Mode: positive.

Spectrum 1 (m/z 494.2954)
{m/z=81.0700 intensity=238 ion=C6H9+, m/z=83.0492 intensity=218 ion=C5H7O+, m/z=95.0852 intensity=202 ion=C7H11+, m/z=99.0441 intensity=231 ion=C5H7O2+, m/z=107.0856 intensity=245 ion=C8H11+, m/z=109.1013 intensity=213 ion=C8H13+, m/z=111.0441 intensity=346 ion=C6H7O2+, m/z=119.0857 intensity=219 ion=C9H11+, m/z=123.0805 intensity=190 ion=C8H11O+, m/z=187.0965 intensity=635 ion=C9H15O4+, m/z=245.1379 intensity=928 ion=C12H21O5+, m/z=373.1860 intensity=555, m/z=417.1904 intensity=195, m/z=431.2276 intensity=999 ion=C21H35O9+ (loss of C2H9NO), m/z=441.1900 intensity=207, m/z=447.3491 intensity=197, m/z=459.1985 intensity=334, m/z=477.2133 intensity=212}
ID: C23H44NO10+; most likely C23H40O10 as [M+NH4]+. No structure assigned. (p = 0.88). tR 439 s.

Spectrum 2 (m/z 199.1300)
{m/z=79.0543 intensity=71 ion=C6H7+, m/z=81.0700 intensity=75 ion=C6H9+, m/z=83.0856 intensity=136 ion=C6H11+, m/z=93.0699 intensity=147 ion=C7H9+, m/z=100.0757 intensity=999, m/z=105.0698 intensity=184 ion=C8H9+ (loss of C3H10O3), m/z=107.0855 intensity=873 ion=C8H11+ (loss of C3H8O3), m/z=109.0648 intensity=234 ion=C7H9O+ (loss of C4H10O2), m/z=111.0441 intensity=60 ion=C6H7O2+ (loss of C5H12O), m/z=117.1022 intensity=88, m/z=121.1012 intensity=920 ion=C9H13+ (loss of C2H6O3), m/z=125.0960 intensity=49 ion=C8H13O+ (loss of C3H6O2), m/z=131.0855 intensity=96 ion=C10H11+ (loss of CH8O3), m/z=139.1117 intensity=108 ion=C9H15O+ (loss of C2H4O2), m/z=149.0961 intensity=858 ion=C10H13O+ (loss of CH6O2), m/z=157.1011 intensity=50, m/z=167.1066 intensity=240 ion=C10H15O2+ (loss of CH4O), m/z=181.1222 intensity=219 ion=C11H17O2+ (loss of H2O)}
ID: Ion formula C11H19O3+; adduct and structure open. (p = 0.91). tR 454 s.

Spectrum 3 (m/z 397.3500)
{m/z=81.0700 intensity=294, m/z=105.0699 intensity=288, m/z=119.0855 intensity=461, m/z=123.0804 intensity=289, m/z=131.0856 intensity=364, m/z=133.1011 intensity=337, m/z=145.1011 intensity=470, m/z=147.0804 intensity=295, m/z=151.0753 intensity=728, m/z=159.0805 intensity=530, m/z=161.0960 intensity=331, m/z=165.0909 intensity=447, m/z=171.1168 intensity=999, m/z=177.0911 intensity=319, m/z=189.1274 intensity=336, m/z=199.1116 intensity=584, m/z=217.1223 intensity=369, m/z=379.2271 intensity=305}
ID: Small ions: 171.1168 C13H15+, 151.0753 C9H11O2+, 145.1011 C11H13+, 133.1011 C10H13+, 131.0856 C10H11+, 123.0804 C8H11O+, 119.0855 C9H11+, 105.0699 C8H9+, 81.0700 C6H9+. tR 452 s.

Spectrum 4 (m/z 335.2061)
{m/z=83.0492 intensity=54 ion=C5H7O+, m/z=89.0598 intensity=252 ion=C4H9O2+, m/z=101.0597 intensity=78 ion=C5H9O2+, m/z=101.0961 intensity=91 ion=C6H13O+, m/z=111.0441 intensity=142 ion=C6H7O2+, m/z=120.0809 intensity=73, m/z=129.0545 intensity=66 ion=C6H9O3+, m/z=133.0859 intensity=83 ion=C6H13O3+, m/z=145.1222 intensity=71 ion=C8H17O2+, m/z=151.0964 intensity=114 ion=C6H15O4+, m/z=155.0702 intensity=324 ion=C8H11O3+, m/z=157.0861 intensity=61 ion=C8H13O3+, m/z=173.0809 intensity=999 ion=C8H13O4+, m/z=180.1017 intensity=56, m/z=207.1589 intensity=239 ion=C10H23O4+, m/z=261.1322 intensity=115, m/z=299.1640 intensity=46, m/z=317.1743 intensity=68}
ID: Tentatively 6-[2-[2-(2-butoxyethoxy)ethoxy]ethoxy]-6-oxohexanoic acid, CCCCOCCOCCOCCOC(=O)CCCCC(=O)O or a related isomer (C16H30O7, [M+H]+). (p = 0.52). tR 453 s.
Ranked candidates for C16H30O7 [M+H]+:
6-[2-[2-(2-butoxyethoxy)ethoxy]ethoxy]-6-oxohexanoic acid, CCCCOCCOCCOCCOC(=O)CCCCC(=O)O (0.42)
not listed (0.58)

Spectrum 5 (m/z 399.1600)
{m/z=81.0702 intensity=14, m/z=93.0700 intensity=15 ion=C7H9+, m/z=95.0855 intensity=12, m/z=105.0699 intensity=10, m/z=107.0856 intensity=12, m/z=119.0855 intensity=12, m/z=127.0367 intensity=17 ion=C4H8NaO3+, m/z=137.0597 intensity=10, m/z=195.0628 intensity=65 ion=C8H12NaO4+, m/z=199.1802 intensity=19, m/z=200.1838 intensity=24, m/z=201.1857 intensity=11, m/z=209.0785 intensity=265 ion=C9H14NaO4+, m/z=213.0734 intensity=237 ion=C8H14NaO5+, m/z=246.1858 intensity=15, m/z=295.1148 intensity=343 ion=C13H20NaO6+, m/z=299.1095 intensity=140 ion=C12H20NaO7+, m/z=399.1628 intensity=999 ion=C17H28NaO9+ (precursor)}
ID: Tentative composition C17H28NaO9+. (p = 0.79). tR 451 s.

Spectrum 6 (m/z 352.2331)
{m/z=83.0492 intensity=24, m/z=83.0856 intensity=22, m/z=89.0597 intensity=186 ion=C4H9O2+, m/z=101.0597 intensity=44 ion=C5H9O2+, m/z=101.0961 intensity=78 ion=C6H13O+, m/z=111.0440 intensity=105 ion=C6H7O2+, m/z=129.0545 intensity=32, m/z=133.0858 intensity=73 ion=C6H13O3+, m/z=145.1223 intensity=66 ion=C8H17O2+, m/z=151.0965 intensity=99 ion=C6H15O4+, m/z=155.0702 intensity=236 ion=C8H11O3+, m/z=157.0859 intensity=54 ion=C8H13O3+, m/z=173.0808 intensity=999 ion=C8H13O4+, m/z=189.1484 intensity=49 ion=C10H21O3+, m/z=207.1590 intensity=402 ion=C10H23O4+, m/z=229.1430 intensity=20, m/z=261.1330 intensity=223, m/z=317.1978 intensity=24}
ID: Tentatively 6-[2-[2-(2-butoxyethoxy)ethoxy]ethoxy]-6-oxohexanoic acid, CCCCOCCOCCOCCOC(=O)CCCCC(=O)O (C16H30O7, [M+NH4]+). (p = 0.56). tR 453 s.
Ranked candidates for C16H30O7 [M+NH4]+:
6-[2-[2-(2-butoxyethoxy)ethoxy]ethoxy]-6-oxohexanoic acid, CCCCOCCOCCOCCOC(=O)CCCCC(=O)O (0.56)
not listed (0.44)

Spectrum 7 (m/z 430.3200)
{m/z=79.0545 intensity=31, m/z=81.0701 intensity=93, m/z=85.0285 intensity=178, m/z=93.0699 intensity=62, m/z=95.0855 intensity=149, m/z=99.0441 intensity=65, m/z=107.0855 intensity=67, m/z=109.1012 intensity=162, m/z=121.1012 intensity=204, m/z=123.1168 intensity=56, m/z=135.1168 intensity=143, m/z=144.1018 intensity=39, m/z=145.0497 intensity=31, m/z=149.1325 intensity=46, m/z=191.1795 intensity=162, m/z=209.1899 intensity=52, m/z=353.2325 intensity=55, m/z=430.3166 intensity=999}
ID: Small ions: 149.1325 C11H17+, 145.0497 C6H9O4+, 144.1018 C7H14NO2+, 135.1168 C10H15+, 123.1168 C9H15+, 121.1012 C9H13+, 109.1012 C8H13+, 107.0855 C8H11+, 99.0441 C5H7O2+, 95.0855 C7H11+, 93.0699 C7H9+, 85.0285 C4H5O2+, 81.0701 C6H9+, 79.0545 C6H7+. tR 439 s.

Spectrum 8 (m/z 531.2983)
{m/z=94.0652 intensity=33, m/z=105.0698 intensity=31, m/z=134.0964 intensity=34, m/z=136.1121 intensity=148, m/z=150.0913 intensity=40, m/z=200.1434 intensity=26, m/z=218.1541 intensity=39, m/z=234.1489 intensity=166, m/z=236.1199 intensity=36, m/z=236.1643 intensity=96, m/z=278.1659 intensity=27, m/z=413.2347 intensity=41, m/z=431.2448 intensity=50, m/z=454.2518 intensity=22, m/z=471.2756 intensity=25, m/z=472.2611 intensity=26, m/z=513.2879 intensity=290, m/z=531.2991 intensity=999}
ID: Formula candidates: C30H44ClN2O4+ (score 0.19, explains 93%). Neutral losses: H2O to 513.2879. Small ions: 150.0913 C9H12NO+, 136.1121 C9H14N+, 134.0964 C9H12N+, 105.0698 C8H9+, 94.0652 C6H8N+. tR 440 s.

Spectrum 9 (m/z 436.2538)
{m/z=83.0492 intensity=40, m/z=101.0598 intensity=205 ion=C5H9O2+ (*CCCCC(=O)O), m/z=111.0441 intensity=350 ion=C6H7O2+, m/z=119.0855 intensity=21, m/z=129.0546 intensity=575 ion=C6H9O3+, m/z=147.0652 intensity=504 ion=C6H11O4+ (*OC(=O)CCCCC(=O)O), m/z=183.1017 intensity=147 ion=C10H15O3+, m/z=201.1122 intensity=999 ion=C10H17O4+, m/z=311.1472 intensity=29, m/z=329.1595 intensity=137, m/z=347.1698 intensity=19, m/z=355.1898 intensity=27, m/z=383.1840 intensity=20, m/z=401.1486 intensity=22, m/z=401.2120 intensity=52, m/z=404.2701 intensity=55, m/z=419.1689 intensity=25, m/z=419.2081 intensity=23}
ID: Likely (AA-BD)2 linear, O=C(O)CCCCC(=O)OCCCCOC(=O)CCCCC(=O)OCCCCO (C20H34O9, [M+NH4]+). (p = 0.81). tR 444 s.
Ranked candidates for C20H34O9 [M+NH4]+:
(AA-BD)2 linear, O=C(O)CCCCC(=O)OCCCCOC(=O)CCCCC(=O)OCCCCO (0.81)
not listed (0.19)

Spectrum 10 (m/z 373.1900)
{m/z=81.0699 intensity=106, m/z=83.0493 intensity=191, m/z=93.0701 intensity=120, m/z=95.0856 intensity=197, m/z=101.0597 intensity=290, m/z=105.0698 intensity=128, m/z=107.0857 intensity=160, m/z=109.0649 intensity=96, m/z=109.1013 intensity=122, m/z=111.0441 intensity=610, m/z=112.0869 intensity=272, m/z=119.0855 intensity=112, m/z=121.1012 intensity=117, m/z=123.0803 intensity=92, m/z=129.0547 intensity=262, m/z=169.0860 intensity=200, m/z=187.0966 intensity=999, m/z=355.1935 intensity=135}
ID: Possibly a dimer of the ion at 187.0966. Formula candidates: C16H29N4O4S+ (score 0.23, explains 96%). Small ions: 169.0860 C9H13O3+, 129.0547 C6H9O3+, 123.0803 C8H11O+, 121.1012 C9H13+, 119.0855 C9H11+, 112.0869 C5H10N3+, 111.0441 C6H7O2+, 109.1013 C8H13+, 109.0649 C7H9O+, 107.0857 C8H11+, 105.0698 C8H9+, 101.0597 C5H9O2+, 95.0856 C7H11+, 93.0701 C7H9+, 83.0493 C5H7O+, 81.0699 C6H9+. tR 440 s.

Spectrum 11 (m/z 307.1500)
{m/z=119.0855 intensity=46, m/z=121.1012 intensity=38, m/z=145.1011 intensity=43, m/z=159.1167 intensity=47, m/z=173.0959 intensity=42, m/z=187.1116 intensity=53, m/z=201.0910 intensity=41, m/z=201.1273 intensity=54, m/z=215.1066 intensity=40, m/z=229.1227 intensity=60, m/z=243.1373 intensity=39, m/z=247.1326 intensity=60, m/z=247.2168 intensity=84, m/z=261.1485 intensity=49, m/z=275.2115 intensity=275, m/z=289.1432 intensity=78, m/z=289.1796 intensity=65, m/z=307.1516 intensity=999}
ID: Tentative composition C12H23N2O7+. The call may need more than this one scan. tR 444 s.

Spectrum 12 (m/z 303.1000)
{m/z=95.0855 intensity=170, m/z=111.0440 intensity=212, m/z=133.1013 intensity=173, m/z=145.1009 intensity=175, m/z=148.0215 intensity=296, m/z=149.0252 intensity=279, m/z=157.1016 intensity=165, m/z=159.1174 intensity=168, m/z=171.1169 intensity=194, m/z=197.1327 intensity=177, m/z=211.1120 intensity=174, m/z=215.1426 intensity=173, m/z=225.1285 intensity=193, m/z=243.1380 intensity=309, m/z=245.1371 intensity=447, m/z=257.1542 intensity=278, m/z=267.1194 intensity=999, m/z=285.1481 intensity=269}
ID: Small ions: 157.1016 C12H13+, 145.1009 C11H13+, 133.1013 C10H13+, 111.0440 C6H7O2+, 95.0855 C7H11+. tR 446 s.

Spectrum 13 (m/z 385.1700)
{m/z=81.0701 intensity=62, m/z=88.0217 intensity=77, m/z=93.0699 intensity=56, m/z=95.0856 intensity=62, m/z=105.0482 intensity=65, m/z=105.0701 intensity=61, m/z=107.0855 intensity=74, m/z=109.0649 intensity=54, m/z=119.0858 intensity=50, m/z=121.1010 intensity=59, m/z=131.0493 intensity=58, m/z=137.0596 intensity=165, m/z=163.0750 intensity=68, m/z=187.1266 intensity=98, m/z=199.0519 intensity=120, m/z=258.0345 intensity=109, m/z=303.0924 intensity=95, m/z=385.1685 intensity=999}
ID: Small ions: 137.0596 C8H9O2+, 121.1010 C9H13+, 119.0858 C9H11+, 109.0649 C7H9O+, 107.0855 C8H11+, 105.0701 C8H9+, 95.0856 C7H11+, 93.0699 C7H9+, 81.0701 C6H9+. tR 445 s.

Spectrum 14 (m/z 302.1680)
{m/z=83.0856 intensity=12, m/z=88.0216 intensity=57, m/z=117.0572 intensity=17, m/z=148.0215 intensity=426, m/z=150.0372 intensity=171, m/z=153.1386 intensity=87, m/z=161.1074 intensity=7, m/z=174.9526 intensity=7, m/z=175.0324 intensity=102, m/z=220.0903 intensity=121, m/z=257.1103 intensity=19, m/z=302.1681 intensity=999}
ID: Formula candidates: C17H24N3S+ (score 0.35, explains 97%). tR 450 s.

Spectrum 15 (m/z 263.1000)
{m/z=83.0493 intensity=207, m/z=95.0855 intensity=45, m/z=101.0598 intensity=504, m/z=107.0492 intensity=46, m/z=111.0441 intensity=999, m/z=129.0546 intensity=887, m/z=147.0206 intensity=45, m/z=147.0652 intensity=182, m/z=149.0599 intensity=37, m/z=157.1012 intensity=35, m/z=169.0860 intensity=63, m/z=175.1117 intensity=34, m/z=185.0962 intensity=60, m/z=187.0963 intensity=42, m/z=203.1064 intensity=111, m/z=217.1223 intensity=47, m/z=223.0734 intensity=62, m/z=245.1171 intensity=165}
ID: Small ions: 169.0860 C9H13O3+, 147.0652 C6H11O4+, 129.0546 C6H9O3+, 111.0441 C6H7O2+, 101.0598 C5H9O2+, 83.0493 C5H7O+. tR 446 s.

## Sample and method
Source given for the study: environmental samples
Acquired on: Q Exactive
This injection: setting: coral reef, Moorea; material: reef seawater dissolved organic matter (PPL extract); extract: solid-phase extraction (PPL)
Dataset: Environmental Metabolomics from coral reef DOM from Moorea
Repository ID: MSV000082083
